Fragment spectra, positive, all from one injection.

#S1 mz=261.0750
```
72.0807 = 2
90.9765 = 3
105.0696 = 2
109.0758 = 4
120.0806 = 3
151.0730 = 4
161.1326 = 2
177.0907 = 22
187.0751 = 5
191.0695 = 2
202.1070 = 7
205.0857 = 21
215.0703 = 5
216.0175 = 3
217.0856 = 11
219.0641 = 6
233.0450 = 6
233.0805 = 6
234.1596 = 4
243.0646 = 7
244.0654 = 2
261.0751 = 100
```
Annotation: Neutral losses: H2O to 243.0646, CO to 233.0805, C2H2O to 219.0641, CO2 to 217.0856. Candidate ion formulas, none certain: C14H13O5+ (score 0.95, explains 56%). The first would be C14H12O5 as [M+H]+. Assuming C14H13O5+: assigned ions: 243.0646 C14H11O4+, 233.0805 C13H13O4+, 219.0641 C12H11O4+, 217.0856 C13H13O3+, 215.0703 C13H11O3+, 205.0857 C12H13O3+, 191.0695 C11H11O3+, 187.0751 C12H11O2+, 177.0907 C11H13O2+, 105.0696 C8H9+. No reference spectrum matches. Elutes at 2.4 min.

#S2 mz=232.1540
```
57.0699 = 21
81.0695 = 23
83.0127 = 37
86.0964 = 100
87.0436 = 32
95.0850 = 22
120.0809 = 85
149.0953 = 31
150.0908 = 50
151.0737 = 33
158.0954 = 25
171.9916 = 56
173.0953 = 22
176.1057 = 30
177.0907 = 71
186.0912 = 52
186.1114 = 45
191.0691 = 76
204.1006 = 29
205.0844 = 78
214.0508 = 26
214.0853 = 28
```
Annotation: Best ion formula, uncertain: C11H22NO4+. Elutes at 2.5 min.
Annotated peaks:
- m/z 57.0699 C4H9+
- m/z 81.0695 C6H9+
- m/z 83.0127 C4H3O2+
- m/z 87.0436 C4H7O2+
- m/z 95.0850 C7H11+
- m/z 149.0953 C10H13O+ loss of CH9NO3
- m/z 150.0908 C9H12NO+ loss of C2H10O3
- m/z 186.1114 C9H16NO3+ loss of C2H6O

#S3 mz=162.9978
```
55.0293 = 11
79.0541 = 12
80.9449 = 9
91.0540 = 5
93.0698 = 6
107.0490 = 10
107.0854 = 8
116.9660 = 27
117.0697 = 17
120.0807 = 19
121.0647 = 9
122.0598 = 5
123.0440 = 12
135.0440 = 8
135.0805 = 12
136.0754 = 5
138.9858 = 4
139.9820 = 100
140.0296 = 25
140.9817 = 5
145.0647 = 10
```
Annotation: Likely inorganic or metal-containing ion. A better scan would help confirm this. Elutes at 2.5 min.

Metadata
Organism: Alternaria
Mass spectrometer: Q Exactive
Method: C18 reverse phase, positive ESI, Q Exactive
Extract: ethyl acetate
Material: fungal culture extract
Time: 3 weeks
Title: Chemical and Genetic Fungal Diversity
